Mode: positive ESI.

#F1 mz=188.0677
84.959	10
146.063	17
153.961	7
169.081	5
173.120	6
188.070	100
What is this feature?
Tentative composition C9H11NNaO2+. This scan alone may not settle the call. RT 106 s.

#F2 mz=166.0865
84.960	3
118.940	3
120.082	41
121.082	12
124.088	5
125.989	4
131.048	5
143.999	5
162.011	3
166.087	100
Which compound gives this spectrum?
Phenylalanine, NC(Cc1ccccc1)C(=O)O; C9H11NO2, [M+H]+. No standard was run. Likely class: Carboxylic acids and derivatives. This scan alone may not settle the call. RT 51 s.
Possible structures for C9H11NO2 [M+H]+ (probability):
- Phenylalanine, NC(Cc1ccccc1)C(=O)O 0.90
- not listed 0.10

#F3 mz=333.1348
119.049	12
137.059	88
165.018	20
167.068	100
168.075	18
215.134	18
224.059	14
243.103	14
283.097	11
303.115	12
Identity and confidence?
Composition C18H21O6+; not identified further. This scan alone may not settle the call. Some main peaks are unassigned, so the spectrum may be mixed. RT 142 s.

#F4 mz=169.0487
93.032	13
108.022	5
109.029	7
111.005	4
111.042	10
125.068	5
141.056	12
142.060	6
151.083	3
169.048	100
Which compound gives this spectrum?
Composition C8H9O4+; not identified further. This scan alone may not settle the call. RT 141 s.

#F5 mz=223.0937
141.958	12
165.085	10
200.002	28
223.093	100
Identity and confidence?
Tentative composition C10H16NaO4+. This scan alone may not settle the call. RT 132 s.

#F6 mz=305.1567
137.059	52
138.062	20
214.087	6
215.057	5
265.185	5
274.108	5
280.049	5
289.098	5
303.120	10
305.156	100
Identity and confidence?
[M+Na]+ of C12H26O7; a weak lead is Hexaethylene glycol, OCCOCCOCCOCCOCCOCCO or something close to it. This ion alone may not settle the call. RT 140 s.

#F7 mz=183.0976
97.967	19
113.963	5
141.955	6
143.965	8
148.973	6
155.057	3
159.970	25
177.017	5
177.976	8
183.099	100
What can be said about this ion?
Reads as inorganic or metal-containing ion. RT 109 s.

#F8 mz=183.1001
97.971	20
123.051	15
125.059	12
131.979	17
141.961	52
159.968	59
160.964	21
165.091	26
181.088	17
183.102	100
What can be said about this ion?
Composition C10H15O3+; not identified further. This scan alone may not settle the call. Some main peaks are unassigned, so the spectrum may be mixed. RT 130 s.

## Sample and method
Source: Homo sapiens
MS platform: maXis
Preparation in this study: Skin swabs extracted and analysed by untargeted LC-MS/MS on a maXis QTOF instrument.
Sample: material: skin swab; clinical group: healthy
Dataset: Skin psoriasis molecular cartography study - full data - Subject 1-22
